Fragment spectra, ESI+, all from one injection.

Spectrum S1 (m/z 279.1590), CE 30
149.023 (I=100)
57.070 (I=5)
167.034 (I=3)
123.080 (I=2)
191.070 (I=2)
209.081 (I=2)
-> [M+H]+ of C16H22O4; best candidate, uncertain: MEHP, CCCCC(CC)COC(=O)c1ccccc1C(=O)O. Likely class: Benzene and substituted derivatives. Eluted at 1156 s.
Structure candidates for C16H22O4 [M+H]+, most likely first: MEHP, CCCCC(CC)COC(=O)c1ccccc1C(=O)O: 0.66; Octyl hydrogen phthalate, CCCCCCCCOC(=O)c1ccccc1C(=O)O: 0.04; other: 0.30
Assigned peaks: 57.070 C4H9+; 149.023 C8H5O3+

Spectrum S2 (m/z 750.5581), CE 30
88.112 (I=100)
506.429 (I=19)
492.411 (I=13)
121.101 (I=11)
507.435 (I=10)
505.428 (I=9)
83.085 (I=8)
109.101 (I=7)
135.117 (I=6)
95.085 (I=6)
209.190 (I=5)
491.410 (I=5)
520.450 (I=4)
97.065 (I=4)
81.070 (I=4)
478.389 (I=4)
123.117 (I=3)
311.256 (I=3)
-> Low-mass fragments fit 121.101 C9H13+, 109.101 C8H13+, 95.085 C7H11+, 88.112 C5H14N+, 83.085 C6H11+. Formula: undetermined. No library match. The spectrum may be mixed. Eluted at 1156 s.

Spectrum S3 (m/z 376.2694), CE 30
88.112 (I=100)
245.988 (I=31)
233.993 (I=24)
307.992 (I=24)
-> Tentative composition C19H38NO6+. This scan alone may not settle the call. The spectrum may be mixed. Eluted at 1155 s.
Assigned peaks: 88.112 C5H14N+

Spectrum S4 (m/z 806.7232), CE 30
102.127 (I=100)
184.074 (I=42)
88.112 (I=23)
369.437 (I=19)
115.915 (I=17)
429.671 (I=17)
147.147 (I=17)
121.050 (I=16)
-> Low-mass fragments fit 102.127 C6H16N+, 88.112 C5H14N+. Formula: undetermined. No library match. Eluted at 1155 s.

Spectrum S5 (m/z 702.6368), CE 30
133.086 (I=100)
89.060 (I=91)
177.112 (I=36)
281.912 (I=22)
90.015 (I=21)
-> Tentatively the lipid Cer 43:1;O3 (C43H85NO4, [M+Na]+). Another ion of the same compound would help confirm this. The spectrum may be mixed. Eluted at 1155 s.

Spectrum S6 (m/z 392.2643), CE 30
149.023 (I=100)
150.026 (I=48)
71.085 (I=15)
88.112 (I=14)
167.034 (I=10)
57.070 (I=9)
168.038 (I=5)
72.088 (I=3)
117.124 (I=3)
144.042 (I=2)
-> Tentative composition C19H38NO7+. Another ion of the same compound would help confirm this. The spectrum may be mixed. Eluted at 1155 s.
Assigned peaks: 57.070 C4H9+; 71.085 C5H11+; 88.112 C5H14N+; 149.023 C8H5O3+; 167.034 C8H7O4+

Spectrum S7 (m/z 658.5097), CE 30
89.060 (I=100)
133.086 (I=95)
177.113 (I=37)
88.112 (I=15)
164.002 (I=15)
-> Tentative composition C33H72NO11+. Likely class: Organooxygen compounds. Eluted at 1155 s.
Structure candidates for C33H68O11 [M+NH4]+, most likely first: C13-Alcohol-10-ethoxylate, CCCCCCCCCCCCCOCCOCCOCCOCCOCCOCCOCCOCCOCCOCCO: 0.16; other: 0.84
Assigned peaks: 89.060 C4H9O2+; 133.086 C6H13O3+; 177.113 C8H17O4+

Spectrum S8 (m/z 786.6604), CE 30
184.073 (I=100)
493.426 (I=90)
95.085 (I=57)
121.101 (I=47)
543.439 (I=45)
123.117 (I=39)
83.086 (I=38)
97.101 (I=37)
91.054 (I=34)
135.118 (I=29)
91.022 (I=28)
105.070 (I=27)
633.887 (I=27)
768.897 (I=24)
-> Low-mass fragments fit 123.117 C9H15+, 121.101 C9H13+, 97.101 C7H13+, 95.085 C7H11+, 91.054 C7H7+. Formula: undetermined. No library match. Eluted at 1156 s.

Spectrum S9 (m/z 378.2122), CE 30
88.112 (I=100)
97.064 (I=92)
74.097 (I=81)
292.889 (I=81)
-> The ion is C17H32NO8+. This scan alone may not settle the call. Eluted at 1155 s.
Assigned peaks: 97.064 C6H9O+

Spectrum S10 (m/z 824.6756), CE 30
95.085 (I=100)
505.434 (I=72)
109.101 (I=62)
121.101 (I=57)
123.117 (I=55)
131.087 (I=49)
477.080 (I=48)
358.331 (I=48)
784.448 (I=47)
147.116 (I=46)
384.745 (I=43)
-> Tentative composition C52H90NO6+. Eluted at 1155 s.
Assigned peaks: 95.085 C7H11+; 109.101 C8H13+; 121.101 C9H13+; 123.117 C9H15+; 147.116 C11H15+; 358.331 C21H44NO3+

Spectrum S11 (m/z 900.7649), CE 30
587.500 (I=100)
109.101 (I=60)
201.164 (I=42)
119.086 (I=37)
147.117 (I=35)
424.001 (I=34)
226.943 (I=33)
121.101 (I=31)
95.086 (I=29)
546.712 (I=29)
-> Tentative composition C56H102NO7+. Eluted at 1155 s.
Structure candidates for C56H98O7 [M+NH4]+, most likely first: CCCCCCCCCCCCCCCCCCCCCC(=O)OCC1OC(OC2CCC3(C)C(=CCC4C3CCC3(C)C(C(C)C=CC(C)C(C)C)CCC43)C2)C(O)C(O)C1O: 0.10; CCCCCCCCCC=CCCCCCCCCCC(=O)OCC1OC(OC2CCC3(C)C(=CCC4C3CCC3(C)C(C(C)CCC(CC)C(C)C)CCC43)C2)C(O)C(O)C1O: 0.04; CCCCCCCCCCCCCCCCCCCCC(=O)OCC1OC(OC2CCC3(C)C(=CCC4C3CCC3(C)C(C(C)C=CC(CC)C(C)C)CCC43)C2)C(O)C(O)C1O: 0.03; CCCCCCCCC=CCCCCCCCCCCCC(=O)OCC1OC(OC2CCC3(C)C(=CCC4C3CCC3(C)C(C(C)CCC(C)C(C)C)CCC43)C2)C(O)C(O)C1O: 0.03; other: 0.80
Assigned peaks: 95.086 C7H11+; 109.101 C8H13+; 119.086 C9H11+; 121.101 C9H13+; 147.117 C11H15+; 201.164 C15H21+

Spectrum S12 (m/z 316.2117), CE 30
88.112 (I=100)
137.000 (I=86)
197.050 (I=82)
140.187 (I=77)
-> The ion is C16H30NO5+. This scan alone may not settle the call. Much of the strong signal is not assigned to this ion. Eluted at 1154 s.

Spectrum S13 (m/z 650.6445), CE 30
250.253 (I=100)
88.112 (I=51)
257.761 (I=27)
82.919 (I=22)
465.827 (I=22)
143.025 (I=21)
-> Tentatively the lipid Cer 42:1;O2 (C42H83NO3, [M+H]+). Eluted at 1155 s.
Assigned peaks: 88.112 C5H14N+; 250.253 C17H32N+

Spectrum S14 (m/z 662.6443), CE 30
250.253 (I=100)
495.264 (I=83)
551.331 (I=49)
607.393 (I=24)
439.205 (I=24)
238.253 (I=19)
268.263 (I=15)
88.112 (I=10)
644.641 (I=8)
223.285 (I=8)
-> Ion C43H84NO3+, likely [M+H]+ of C43H83NO3; structure open. Much of the strong signal is not assigned to this ion. Eluted at 1155 s.

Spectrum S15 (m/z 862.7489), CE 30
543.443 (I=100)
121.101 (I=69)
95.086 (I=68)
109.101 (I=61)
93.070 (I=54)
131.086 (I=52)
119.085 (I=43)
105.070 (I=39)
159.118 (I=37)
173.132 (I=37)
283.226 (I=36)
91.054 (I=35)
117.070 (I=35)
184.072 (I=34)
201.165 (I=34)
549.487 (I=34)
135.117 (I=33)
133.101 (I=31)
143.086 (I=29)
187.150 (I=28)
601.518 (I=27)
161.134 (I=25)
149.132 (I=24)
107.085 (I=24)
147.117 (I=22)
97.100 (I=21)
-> Low-mass fragments fit 173.132 C13H17+, 149.132 C11H17+, 147.117 C11H15+, 143.086 C11H11+, 135.117 C10H15+, 133.101 C10H13+, 121.101 C9H13+, 119.085 C9H11+, 117.070 C9H9+, 109.101 C8H13+, 107.085 C8H11+, 105.070 C8H9+, 95.086 C7H11+, 93.070 C7H9+, 91.054 C7H7+. Formula: undetermined. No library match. The spectrum may be mixed. Eluted at 1155 s.

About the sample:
Mass spectrometer: Thermo Orbitrap ID-X Tribrid
Run type: pooled QC
Method: positive mode lipidomics, C18
Sample: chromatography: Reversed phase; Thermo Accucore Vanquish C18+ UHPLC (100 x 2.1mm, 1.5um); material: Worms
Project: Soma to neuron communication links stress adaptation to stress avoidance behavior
